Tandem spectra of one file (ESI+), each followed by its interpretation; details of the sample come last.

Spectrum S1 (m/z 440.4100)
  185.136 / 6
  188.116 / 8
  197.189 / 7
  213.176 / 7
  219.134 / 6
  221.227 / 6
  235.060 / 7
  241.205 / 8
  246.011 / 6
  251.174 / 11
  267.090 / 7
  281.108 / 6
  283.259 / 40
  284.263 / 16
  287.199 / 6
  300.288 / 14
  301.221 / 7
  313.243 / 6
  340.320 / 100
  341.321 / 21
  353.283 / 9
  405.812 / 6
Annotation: Ion formula probably C27H54NO3+. Estimated probability 0.59. RT 7.4 min.

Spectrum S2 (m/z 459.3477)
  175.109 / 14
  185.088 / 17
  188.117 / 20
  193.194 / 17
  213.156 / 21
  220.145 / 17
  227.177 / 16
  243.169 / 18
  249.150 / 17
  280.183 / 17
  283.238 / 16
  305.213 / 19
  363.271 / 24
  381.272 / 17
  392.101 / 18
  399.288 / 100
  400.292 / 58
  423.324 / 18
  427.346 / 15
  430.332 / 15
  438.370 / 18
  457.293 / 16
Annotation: Ion formula probably C29H47O4+. Much of the strong signal is not assigned to this ion. RT 7.4 min.

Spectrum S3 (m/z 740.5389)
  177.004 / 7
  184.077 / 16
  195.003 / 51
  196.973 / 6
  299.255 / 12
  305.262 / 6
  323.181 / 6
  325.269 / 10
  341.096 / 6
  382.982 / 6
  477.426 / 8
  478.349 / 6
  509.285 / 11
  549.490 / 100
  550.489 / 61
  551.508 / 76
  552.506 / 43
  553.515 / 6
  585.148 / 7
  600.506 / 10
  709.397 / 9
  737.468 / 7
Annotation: Ion formula probably C38H79NO10P+. This scan alone may not settle the call. RT 7.4 min.

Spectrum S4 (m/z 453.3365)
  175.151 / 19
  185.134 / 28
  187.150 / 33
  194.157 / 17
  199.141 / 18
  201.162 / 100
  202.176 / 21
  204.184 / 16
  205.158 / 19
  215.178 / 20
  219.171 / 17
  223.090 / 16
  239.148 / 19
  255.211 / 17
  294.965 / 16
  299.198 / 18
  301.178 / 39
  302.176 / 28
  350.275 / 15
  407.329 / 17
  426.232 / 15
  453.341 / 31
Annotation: Ion formula C30H45O3+; adduct and structure open. Much of the strong signal is not assigned to this ion. RT 7.4 min.

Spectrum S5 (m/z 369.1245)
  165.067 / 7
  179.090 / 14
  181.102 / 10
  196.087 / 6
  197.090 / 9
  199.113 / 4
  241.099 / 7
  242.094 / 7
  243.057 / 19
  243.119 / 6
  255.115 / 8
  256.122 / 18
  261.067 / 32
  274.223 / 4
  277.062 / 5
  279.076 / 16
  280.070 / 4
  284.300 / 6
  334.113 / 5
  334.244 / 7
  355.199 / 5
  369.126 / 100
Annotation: [M+H]+ of C21H21O4P; probably Tri-o-tolyl phosphate, Cc1ccccc1OP(=O)(Oc1ccccc1C)Oc1ccccc1C or a near isomer. RT 7.4 min.

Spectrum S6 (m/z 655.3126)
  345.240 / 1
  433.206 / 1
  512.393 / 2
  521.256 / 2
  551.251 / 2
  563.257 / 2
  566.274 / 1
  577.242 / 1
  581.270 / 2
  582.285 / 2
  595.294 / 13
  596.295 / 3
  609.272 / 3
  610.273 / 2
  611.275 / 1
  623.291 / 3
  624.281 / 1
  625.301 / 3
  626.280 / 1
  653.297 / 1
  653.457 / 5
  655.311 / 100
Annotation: Mass differences fit CH2O to 625.301, C2H6O to 609.272, C2H4O2 to 595.294. Ion formula probably C37H43N4O7+. Estimated probability 0.76. RT 7.5 min.
Possible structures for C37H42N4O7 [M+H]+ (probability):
  C=Cc1c2[nH]c(c1C)C=C1NC(=C(C(=O)C(=O)OC)c3[nH]c(c(C)c3C(=O)OC)C=c3[nH]c(c(C)c3CC)=C2)C(CCC(=O)OC)C1C 0.15
  C=Cc1c(C)c2cc3[nH]c(cc4nc(c(CC(=O)OC)c5nc(cc1[nH]2)C(C)=C5C(=O)OC)C(CCC(=O)OC)C4C)c(C)c3CCO 0.05
  other 0.80

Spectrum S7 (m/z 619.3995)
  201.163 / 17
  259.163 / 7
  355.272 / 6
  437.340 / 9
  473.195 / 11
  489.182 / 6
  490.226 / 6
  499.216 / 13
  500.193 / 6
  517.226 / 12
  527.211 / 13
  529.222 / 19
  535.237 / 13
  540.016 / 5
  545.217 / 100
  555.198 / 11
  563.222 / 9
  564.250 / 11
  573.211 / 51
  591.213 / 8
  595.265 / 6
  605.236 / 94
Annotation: Ion formula C39H55O6+; adduct and structure open. This scan alone may not settle the call. Much of the strong signal is not assigned to this ion. RT 7.5 min.

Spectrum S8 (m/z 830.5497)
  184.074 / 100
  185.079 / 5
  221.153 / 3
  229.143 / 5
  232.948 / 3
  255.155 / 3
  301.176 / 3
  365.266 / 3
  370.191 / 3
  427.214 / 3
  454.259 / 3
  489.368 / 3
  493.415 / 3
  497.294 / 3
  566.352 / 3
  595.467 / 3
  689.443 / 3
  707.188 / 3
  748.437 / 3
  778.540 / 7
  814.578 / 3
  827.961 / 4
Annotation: Ion formula probably C44H81NO11P+. This scan alone may not settle the call. RT 7.5 min.

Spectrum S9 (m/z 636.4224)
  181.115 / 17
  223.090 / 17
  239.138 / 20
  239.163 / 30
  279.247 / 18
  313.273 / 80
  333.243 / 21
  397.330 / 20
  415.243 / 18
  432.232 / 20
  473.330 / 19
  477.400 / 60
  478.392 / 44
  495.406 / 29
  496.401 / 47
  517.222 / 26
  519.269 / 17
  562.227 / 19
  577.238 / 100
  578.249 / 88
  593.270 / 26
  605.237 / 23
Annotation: Mass differences fit C2H8NO4P to 495.406. Ion formula probably C32H63NO9P+. This scan alone may not settle the call. RT 7.5 min.

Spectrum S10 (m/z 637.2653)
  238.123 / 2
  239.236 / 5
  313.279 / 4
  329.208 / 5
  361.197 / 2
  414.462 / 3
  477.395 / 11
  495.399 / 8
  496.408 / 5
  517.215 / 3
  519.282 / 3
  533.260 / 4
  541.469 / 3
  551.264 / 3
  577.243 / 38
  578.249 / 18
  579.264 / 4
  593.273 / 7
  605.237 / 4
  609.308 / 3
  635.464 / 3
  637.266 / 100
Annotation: Mass differences fit C2H4O2 to 577.243. Ion formula probably C36H37N4O7+. RT 7.5 min.

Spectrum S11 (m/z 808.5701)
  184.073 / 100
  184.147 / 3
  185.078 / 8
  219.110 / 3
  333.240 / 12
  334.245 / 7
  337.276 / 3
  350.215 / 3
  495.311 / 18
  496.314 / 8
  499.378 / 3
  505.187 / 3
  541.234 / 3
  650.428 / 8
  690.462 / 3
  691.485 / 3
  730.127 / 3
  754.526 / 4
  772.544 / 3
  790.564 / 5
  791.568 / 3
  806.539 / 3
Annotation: Ion C42H83NO11P+, likely [M+H]+ of C42H82NO11P; structure open. Likely class: Glycerophospholipids. Estimated probability 0.74. RT 7.5 min.
Possible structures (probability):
  CCCCCCCCCCCCCCCC(=O)OCC(COP(=O)([O-])OCC[N+](C)(C)C)OC(=O)CCCCCCCC1OOC(CCCCCCCC)O1 as [M+H]+ 0.39
  CCCCCCCCCCCCCCCC(=O)OCC(COP(=O)(O)OCC[N+](C)(C)C)OC(=O)CCCCCCCC1OOOC1CCCCCCCC as [M]+ 0.04
  other 0.57

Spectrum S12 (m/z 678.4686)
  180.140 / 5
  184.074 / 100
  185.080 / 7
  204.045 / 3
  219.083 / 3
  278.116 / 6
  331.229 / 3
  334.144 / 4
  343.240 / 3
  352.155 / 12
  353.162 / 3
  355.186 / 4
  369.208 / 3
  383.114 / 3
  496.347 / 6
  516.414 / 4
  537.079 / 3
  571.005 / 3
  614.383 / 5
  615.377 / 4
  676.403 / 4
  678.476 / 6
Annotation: Ion formula probably C35H69NO9P+. Estimated probability 0.61. RT 7.6 min.

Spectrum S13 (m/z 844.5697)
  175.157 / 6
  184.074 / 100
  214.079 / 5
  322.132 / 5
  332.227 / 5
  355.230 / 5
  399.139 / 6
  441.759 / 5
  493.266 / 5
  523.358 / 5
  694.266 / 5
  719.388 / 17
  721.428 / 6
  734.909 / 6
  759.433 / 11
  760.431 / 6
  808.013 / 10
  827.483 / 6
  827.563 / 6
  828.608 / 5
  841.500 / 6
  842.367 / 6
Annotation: Ion formula probably C45H83NO11P+. Estimated probability 0.57. RT 7.6 min.

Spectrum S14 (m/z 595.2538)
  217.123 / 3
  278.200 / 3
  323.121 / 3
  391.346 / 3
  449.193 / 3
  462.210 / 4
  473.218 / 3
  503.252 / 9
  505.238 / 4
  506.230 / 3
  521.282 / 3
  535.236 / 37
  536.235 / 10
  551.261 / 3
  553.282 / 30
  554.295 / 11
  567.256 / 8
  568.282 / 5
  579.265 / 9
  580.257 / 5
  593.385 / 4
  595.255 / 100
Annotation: Ion formula probably C34H35N4O6+. RT 7.6 min.

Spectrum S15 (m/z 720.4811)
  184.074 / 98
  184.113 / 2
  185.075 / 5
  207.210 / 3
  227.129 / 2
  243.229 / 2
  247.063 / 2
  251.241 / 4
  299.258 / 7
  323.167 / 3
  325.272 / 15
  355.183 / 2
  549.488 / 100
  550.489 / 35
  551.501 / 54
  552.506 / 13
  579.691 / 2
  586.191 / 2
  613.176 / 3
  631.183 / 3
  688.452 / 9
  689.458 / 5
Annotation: A weak lead: PS 31:1, C37H70NO10P, [M+H]+. Estimated probability 0.61. RT 7.6 min.

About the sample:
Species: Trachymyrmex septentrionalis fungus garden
Acquired on: maXis
Material: fungus garden
Extract: dichloromethane/methanol
Method: C18 reversed phase, ESI, maXis Q-TOF
Study: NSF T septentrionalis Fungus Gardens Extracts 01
